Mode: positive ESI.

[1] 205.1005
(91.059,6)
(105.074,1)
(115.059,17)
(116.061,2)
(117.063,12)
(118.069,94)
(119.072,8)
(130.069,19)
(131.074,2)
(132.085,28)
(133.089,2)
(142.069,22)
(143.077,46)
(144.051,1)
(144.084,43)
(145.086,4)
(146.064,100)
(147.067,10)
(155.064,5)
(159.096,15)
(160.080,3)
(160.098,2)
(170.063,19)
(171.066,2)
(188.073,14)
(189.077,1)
C11H13N2O2+; most likely C11H12N2O2 as [M+H]+. No structure assigned. Some main peaks are unassigned, so the spectrum may be mixed. It comes off at 2.4 min.

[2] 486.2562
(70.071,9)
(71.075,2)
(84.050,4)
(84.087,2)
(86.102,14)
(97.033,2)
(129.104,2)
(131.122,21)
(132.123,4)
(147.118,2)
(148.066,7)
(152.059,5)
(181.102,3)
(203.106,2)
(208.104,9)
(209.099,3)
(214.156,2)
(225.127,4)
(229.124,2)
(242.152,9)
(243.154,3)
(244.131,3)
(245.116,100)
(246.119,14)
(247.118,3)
Best ion formula, uncertain: C21H36N5O8+. (p = 0.54). It comes off at 2.5 min.
Peak formulas, by exact mass: m/z 225.127 C16H17O+; m/z 208.104 C5H14N5O4+

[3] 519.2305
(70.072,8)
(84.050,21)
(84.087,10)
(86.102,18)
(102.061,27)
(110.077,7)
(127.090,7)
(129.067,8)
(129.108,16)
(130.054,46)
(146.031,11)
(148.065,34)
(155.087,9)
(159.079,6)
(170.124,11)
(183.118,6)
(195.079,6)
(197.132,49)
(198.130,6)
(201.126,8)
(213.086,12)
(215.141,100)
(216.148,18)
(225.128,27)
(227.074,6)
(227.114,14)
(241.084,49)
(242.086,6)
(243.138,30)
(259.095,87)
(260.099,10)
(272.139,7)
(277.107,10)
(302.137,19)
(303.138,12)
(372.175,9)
C21H35N4O11+; most likely C21H34N4O11 as [M+H]+. No structure assigned. Likely class: Polypeptides. This scan alone may not settle the call. (p = 0.93). It comes off at 2.6 min.
Structure candidates for C21H34N4O11 [M+H]+, most likely first: CC(C)CC(NC(=O)C(N)CCC(=O)O)C(=O)NC(CCC(=O)O)C(=O)NC(CCC(=O)O)C(=O)O (in silico), p=0.13; not listed, p=0.87
Peak formulas, by exact mass: m/z 372.175 C16H26N3O7+; m/z 303.138 C9H23N2O9+; m/z 272.139 C15H18N3O2+; m/z 243.138 C16H19O2+; m/z 225.128 C16H17O+; m/z 216.148 C13H18N3+; m/z 215.141 C10H19N2O3+; m/z 213.086 C9H13N2O4+; m/z 197.132 C15H17+; m/z 183.118 C14H15+; m/z 155.087 C12H11+

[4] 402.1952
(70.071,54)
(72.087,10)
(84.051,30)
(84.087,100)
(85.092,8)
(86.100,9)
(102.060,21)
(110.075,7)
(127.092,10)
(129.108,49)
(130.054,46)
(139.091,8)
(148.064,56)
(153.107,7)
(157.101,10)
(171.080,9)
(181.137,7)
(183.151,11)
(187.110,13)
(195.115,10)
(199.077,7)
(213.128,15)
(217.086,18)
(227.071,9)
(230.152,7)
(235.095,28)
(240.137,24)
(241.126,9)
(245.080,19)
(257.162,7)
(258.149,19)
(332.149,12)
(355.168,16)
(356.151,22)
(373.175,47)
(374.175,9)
Mass differences fit C2H6O to 356.151. No formula scored well. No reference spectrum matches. It comes off at 2.6 min.

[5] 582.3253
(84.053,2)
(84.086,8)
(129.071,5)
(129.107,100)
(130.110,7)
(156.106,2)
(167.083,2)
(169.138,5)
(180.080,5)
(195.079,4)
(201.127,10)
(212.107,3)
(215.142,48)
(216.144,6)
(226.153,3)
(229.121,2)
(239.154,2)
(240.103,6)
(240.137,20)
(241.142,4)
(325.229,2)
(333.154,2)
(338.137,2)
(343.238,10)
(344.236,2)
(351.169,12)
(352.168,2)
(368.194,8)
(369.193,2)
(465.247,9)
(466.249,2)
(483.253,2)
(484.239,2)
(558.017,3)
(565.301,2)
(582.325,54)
C26H44N7O8+; most likely C26H43N7O8 as [M+H]+. No structure assigned. Likely class: Polypeptides. (p = 0.95). It comes off at 2.6 min.
Peak formulas, by exact mass: m/z 582.325 C26H44N7O8+ (precursor); m/z 368.194 C16H26N5O5+; m/z 351.169 C16H23N4O5+; m/z 343.238 C21H31N2O2+; m/z 240.137 C16H18NO+; m/z 240.103 C15H14NO2+; m/z 201.127 C14H17O+; m/z 180.080 C13H10N+; m/z 129.071 C10H9+

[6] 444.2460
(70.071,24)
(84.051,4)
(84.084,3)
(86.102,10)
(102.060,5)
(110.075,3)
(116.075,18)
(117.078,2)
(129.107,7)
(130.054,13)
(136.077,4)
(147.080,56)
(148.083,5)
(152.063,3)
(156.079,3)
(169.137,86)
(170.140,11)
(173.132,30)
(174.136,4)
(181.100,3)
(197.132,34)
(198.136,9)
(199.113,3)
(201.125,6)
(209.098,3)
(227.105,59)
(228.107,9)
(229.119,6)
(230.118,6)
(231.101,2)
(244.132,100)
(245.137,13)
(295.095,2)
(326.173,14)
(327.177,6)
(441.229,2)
C19H34N5O7+; most likely C19H33N5O7 as [M+H]+. No structure assigned. (p = 0.90). It comes off at 2.6 min.
Peak formulas, by exact mass: m/z 326.173 C15H24N3O5+; m/z 230.118 C14H16NO2+; m/z 229.119 C10H17N2O4+; m/z 197.132 C15H17+; m/z 173.132 C13H17+; m/z 147.080 C10H11O+

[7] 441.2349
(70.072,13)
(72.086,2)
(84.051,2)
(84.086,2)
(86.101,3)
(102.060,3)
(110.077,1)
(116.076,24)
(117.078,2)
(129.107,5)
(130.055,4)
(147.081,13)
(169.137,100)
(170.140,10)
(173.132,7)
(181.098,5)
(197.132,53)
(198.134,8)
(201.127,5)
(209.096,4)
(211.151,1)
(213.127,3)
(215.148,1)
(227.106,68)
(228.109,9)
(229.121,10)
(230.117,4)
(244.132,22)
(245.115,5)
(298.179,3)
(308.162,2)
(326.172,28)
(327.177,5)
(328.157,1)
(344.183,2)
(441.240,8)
C20H33N4O7+; most likely C20H32N4O7 as [M+H]+. No structure assigned. Likely class: Polypeptides. (p = 0.96). It comes off at 2.6 min.
Structure candidates for C20H32N4O7 [M+H]+, most likely first: CC(C)C(NC(=O)C1CCCN1)C(=O)NC(CCC(=O)O)C(=O)N1CCCC1C(=O)O (in silico), p=0.22; not listed, p=0.78
Peak formulas, by exact mass: m/z 326.172 C15H24N3O5+; m/z 245.115 C10H17N2O5+; m/z 227.106 C15H15O2+; m/z 209.096 C15H13O+; m/z 201.127 C14H17O+; m/z 197.132 C15H17+; m/z 181.098 C9H13N2O2+; m/z 173.132 C13H17+; m/z 147.081 C10H11O+

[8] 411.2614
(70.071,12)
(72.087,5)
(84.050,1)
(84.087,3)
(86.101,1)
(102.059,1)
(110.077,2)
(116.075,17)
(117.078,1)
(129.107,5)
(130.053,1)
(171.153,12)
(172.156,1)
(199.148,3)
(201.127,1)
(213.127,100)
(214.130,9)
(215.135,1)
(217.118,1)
[M+H]+ of C20H34N4O5; a weak lead is CC(C)C(N)C(=O)NC(C(=O)N1CCCC1C(=O)N1CCCC1C(=O)O)C(C)C or something close to it. Likely class: Polypeptides. This scan alone may not settle the call. (p = 0.64). It comes off at 2.7 min.
Structure candidates for C20H34N4O5 [M+H]+, most likely first: CC(C)C(N)C(=O)NC(C(=O)N1CCCC1C(=O)N1CCCC1C(=O)O)C(C)C, p=0.64; not listed, p=0.36
Peak formulas, by exact mass: m/z 213.127 C15H17O+

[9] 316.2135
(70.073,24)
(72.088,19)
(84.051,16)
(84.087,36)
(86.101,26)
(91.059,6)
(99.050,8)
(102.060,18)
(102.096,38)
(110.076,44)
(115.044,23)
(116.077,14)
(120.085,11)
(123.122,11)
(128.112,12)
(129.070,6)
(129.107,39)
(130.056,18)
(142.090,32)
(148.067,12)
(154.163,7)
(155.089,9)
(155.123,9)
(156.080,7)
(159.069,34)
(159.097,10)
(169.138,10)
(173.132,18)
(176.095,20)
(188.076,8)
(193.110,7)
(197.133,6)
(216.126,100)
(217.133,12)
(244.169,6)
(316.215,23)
Best ion formula, uncertain: C16H30NO5+. Some main peaks are unassigned, so the spectrum may be mixed. It comes off at 2.8 min.

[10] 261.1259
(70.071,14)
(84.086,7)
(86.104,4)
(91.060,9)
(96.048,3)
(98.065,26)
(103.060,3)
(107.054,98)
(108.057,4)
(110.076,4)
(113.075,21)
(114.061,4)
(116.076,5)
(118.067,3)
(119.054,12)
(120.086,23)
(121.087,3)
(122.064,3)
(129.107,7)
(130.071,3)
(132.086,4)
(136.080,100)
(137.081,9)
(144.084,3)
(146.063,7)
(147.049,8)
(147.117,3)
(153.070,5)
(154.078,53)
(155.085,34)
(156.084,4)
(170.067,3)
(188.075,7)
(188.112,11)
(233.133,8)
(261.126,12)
Best ion formula, uncertain: C14H17N2O3+. This scan alone may not settle the call. Some main peaks are unassigned, so the spectrum may be mixed. It comes off at 2.8 min.

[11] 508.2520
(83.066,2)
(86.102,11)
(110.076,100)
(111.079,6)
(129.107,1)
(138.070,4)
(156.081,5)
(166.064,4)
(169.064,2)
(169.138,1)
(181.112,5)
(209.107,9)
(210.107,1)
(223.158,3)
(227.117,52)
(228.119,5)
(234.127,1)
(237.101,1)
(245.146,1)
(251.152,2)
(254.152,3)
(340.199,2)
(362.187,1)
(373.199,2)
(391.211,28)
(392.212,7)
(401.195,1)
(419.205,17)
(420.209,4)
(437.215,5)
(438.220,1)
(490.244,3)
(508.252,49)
C22H34N7O7+; most likely C22H33N7O7 as [M+H]+. No structure assigned. It comes off at 2.8 min.

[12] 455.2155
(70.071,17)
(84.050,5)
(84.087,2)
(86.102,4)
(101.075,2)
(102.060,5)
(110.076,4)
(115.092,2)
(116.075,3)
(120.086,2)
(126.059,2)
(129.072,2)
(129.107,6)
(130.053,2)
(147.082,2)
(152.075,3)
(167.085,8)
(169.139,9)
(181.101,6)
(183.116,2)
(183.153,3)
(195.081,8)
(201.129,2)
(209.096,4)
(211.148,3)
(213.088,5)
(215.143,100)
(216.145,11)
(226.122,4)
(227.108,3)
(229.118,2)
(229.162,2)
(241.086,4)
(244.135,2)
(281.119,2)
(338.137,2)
Ion formula C20H31N4O8+; adduct and structure open. This scan alone may not settle the call. (p = 0.95). It comes off at 2.9 min.
Peak formulas, by exact mass: m/z 215.143 C15H19O+; m/z 213.088 C9H13N2O4+; m/z 209.096 C15H13O+; m/z 195.081 C14H11O+; m/z 181.101 C14H13+; m/z 167.085 C13H11+

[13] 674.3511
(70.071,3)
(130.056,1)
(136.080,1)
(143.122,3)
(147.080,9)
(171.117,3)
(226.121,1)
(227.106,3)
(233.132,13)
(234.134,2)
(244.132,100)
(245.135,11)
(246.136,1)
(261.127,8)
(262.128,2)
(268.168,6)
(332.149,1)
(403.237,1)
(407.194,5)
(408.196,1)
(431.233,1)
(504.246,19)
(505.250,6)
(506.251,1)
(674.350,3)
[M+H]+ of C32H47N7O9; a weak lead is CC(N)C(=O)NC(C(=O)N1CCCC1C(=O)NC(Cc1ccc(O)cc1)C(=O)N1CCCC1C(=O)NC(CCC(N)=O)C(=O)O)C(C)C or something close to it. (p = 0.51). It comes off at 2.9 min.
Structure candidates for C32H47N7O9 [M+H]+, most likely first: CC(N)C(=O)NC(C(=O)N1CCCC1C(=O)NC(Cc1ccc(O)cc1)C(=O)N1CCCC1C(=O)NC(CCC(N)=O)C(=O)O)C(C)C, p=0.51; not listed, p=0.49
Peak formulas, by exact mass: m/z 674.350 C32H48N7O9+ (precursor); m/z 261.127 C19H17O+; m/z 233.132 C18H17+; m/z 147.080 C10H11O+

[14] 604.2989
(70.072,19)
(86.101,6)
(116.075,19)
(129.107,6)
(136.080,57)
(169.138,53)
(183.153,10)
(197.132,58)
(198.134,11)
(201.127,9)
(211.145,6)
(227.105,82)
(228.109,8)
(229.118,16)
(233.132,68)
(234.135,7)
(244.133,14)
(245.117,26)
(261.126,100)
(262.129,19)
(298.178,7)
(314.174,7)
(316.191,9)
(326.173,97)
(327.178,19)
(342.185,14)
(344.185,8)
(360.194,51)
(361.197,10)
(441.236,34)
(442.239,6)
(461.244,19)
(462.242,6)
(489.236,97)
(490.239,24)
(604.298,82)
Likely beta-casochemotide-1, CC(C)C(NC(=O)C1CCCN1C(=O)C(N)Cc1ccc(O)cc1)C(=O)NC(CCC(=O)O)C(=O)N1CCCC1C(=O)O or a close isomer (C29H41N5O9, [M+H]+). Likely class: Polypeptides. (p = 0.73). It comes off at 3.0 min.
Structure candidates for C29H41N5O9 [M+H]+, most likely first: beta-casochemotide-1, CC(C)C(NC(=O)C1CCCN1C(=O)C(N)Cc1ccc(O)cc1)C(=O)NC(CCC(=O)O)C(=O)N1CCCC1C(=O)O, p=0.73; not listed, p=0.27
Peak formulas, by exact mass: m/z 604.298 C29H42N5O9+ (precursor); m/z 489.236 C24H33N4O7+; m/z 461.244 C28H33N2O4+; m/z 344.185 C20H26NO4+; m/z 342.185 C12H28N3O8+; m/z 316.191 C19H26NO3+; m/z 314.174 C19H24NO3+; m/z 261.126 C19H17O+; m/z 245.117 C15H17O3+; m/z 244.133 C15H18NO2+; m/z 233.132 C18H17+; m/z 229.118 C10H17N2O4+; m/z 211.145 C11H19N2O2+; m/z 201.127 C14H17O+; m/z 197.132 C15H17+

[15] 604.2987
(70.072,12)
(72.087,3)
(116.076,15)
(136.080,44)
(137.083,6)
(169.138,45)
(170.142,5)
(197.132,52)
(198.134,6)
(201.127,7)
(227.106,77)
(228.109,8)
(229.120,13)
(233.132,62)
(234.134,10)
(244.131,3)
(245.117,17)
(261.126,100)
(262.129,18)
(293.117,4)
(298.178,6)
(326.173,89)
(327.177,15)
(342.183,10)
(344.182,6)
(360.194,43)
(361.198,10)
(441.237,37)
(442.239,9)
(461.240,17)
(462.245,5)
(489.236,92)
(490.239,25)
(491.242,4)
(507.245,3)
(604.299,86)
Likely beta-casochemotide-1, CC(C)C(NC(=O)C1CCCN1C(=O)C(N)Cc1ccc(O)cc1)C(=O)NC(CCC(=O)O)C(=O)N1CCCC1C(=O)O or a close isomer (C29H41N5O9, [M+H]+). Likely class: Polypeptides. (p = 0.74). It comes off at 3.0 min.
Structure candidates for C29H41N5O9 [M+H]+, most likely first: beta-casochemotide-1, CC(C)C(NC(=O)C1CCCN1C(=O)C(N)Cc1ccc(O)cc1)C(=O)NC(CCC(=O)O)C(=O)N1CCCC1C(=O)O, p=0.74; not listed, p=0.26
Peak formulas, by exact mass: m/z 604.299 C29H42N5O9+ (precursor); m/z 489.236 C24H33N4O7+; m/z 344.182 C15H26N3O6+; m/z 342.183 C19H24N3O3+; m/z 245.117 C15H17O3+; m/z 233.132 C18H17+; m/z 229.120 C10H17N2O4+; m/z 227.106 C15H15O2+; m/z 201.127 C14H17O+; m/z 197.132 C15H17+

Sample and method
Sample origin: Staphylococcus aureus
Acquired on: maXis
Study design: Untargeted metabolomics of Staphylococcus aureus grown in cation-adjusted Mueller-Hinton broth (CA-MHB) as part of an antimicrobial resistance metabolomics project.
Preparation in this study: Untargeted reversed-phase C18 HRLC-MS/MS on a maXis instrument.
Method: RP-C18 untargeted HRLC-MS/MS, maXis
Medium: CA-MHB
Study: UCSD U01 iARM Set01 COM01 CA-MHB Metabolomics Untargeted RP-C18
